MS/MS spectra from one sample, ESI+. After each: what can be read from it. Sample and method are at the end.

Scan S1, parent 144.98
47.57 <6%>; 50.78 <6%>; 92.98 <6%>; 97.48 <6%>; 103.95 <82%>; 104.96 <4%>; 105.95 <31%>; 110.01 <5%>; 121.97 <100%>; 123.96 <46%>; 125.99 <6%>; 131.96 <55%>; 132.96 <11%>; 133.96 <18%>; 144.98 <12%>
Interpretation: Tentative composition C5H2N2NaS+. The call may need more than this one scan. Eluted at 14.3 min.

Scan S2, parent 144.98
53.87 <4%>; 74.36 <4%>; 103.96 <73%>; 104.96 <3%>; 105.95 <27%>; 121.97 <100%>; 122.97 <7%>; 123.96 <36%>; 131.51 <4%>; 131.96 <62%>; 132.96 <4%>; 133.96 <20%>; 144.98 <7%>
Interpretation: Tentative composition C5H2N2NaS+. The call may need more than this one scan. Eluted at 9.9 min.

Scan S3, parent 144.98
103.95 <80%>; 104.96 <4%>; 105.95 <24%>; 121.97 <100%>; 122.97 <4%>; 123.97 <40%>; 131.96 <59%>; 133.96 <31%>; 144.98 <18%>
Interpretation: Tentative composition C5H2N2NaS+. The call may need more than this one scan. Eluted at 11.5 min.

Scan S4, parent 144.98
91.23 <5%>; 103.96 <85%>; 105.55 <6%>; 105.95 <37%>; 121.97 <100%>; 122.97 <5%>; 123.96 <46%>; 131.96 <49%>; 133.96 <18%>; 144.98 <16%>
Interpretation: Tentative composition C5H2N2NaS+. The call may need more than this one scan. Eluted at 9.4 min.

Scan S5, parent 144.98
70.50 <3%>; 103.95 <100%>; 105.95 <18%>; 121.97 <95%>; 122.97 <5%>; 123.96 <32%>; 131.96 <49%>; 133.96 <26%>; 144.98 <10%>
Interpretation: Tentative composition C5H2N2NaS+. The call may need more than this one scan. Eluted at 10.5 min.

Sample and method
Species: Cyanobacteria
Study design: Cultured Panamanian marine cyanobacterial assemblages were profiled by mass spectrometry for natural products.
This injection: material: cultured marine cyanobacterial assemblage
Dataset: Cultured Panamanian Marine Cyanobacterial Assemblage
Accession: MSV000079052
